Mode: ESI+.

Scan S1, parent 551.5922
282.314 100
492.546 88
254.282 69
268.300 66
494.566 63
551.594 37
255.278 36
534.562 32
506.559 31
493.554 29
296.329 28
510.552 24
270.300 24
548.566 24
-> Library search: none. Ranked ion formulas (unconfirmed): C35H75N4+ 0.14. Retention 12.4 min.

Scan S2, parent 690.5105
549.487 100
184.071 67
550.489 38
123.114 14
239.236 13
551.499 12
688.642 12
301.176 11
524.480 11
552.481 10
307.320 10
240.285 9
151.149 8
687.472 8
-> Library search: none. No confident formula. Small ions: 151.149 C11H19+. Retention 9.5 min.

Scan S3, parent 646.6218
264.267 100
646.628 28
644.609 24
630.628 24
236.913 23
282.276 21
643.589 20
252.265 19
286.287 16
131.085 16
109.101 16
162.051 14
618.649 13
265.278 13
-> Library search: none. No confident formula. Small ions: 131.085 C10H11+, 109.101 C8H13+. Retention 12.7 min.

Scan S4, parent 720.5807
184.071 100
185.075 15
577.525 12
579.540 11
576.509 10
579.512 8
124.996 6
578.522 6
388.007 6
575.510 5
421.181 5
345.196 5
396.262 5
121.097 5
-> The ion is C40H83NO7P+. A better scan would help confirm this. Retention 7.4 min.

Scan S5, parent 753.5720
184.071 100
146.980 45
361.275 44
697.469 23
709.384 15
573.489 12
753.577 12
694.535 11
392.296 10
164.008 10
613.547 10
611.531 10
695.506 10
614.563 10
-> Tentatively the lipid PS O-33:0 (C39H78NO9P, [M+NH4]+). Estimated probability 0.58. Retention 9.1 min.
Peak formulas, by exact mass: m/z 146.980 C3HNO6+• | m/z 392.296 C27H38NO+ | m/z 611.531 C36H71N2O5+ | m/z 613.547 C36H73N2O5+ | m/z 614.563 C37H77NO3P+ | m/z 694.535 C37H77NO8P+ (C2H5NO lost) | m/z 753.577 C39H82N2O9P+ precursor

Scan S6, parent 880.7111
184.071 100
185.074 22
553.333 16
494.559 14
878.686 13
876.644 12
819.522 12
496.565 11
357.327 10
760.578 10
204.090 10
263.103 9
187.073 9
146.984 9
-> Probably PC O-44:4, C52H98NO7P, as [M+H]+. Estimated probability 0.75. Retention 8.5 min.
Peak formulas, by exact mass: m/z 146.984 C4H4O4P+ | m/z 187.073 C5H16O5P+ | m/z 263.103 C11H20O5P+

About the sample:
Sample origin: Homo sapiens
Instrument: maXis
Sample: material: cystic fibrosis sputum; clinical group: cystic fibrosis; dose: pH 8.5; treatment: culture in medium at set pH
Dataset: WinCF pH Experiment Dec 2015
Tags: Cystic Fibrosis
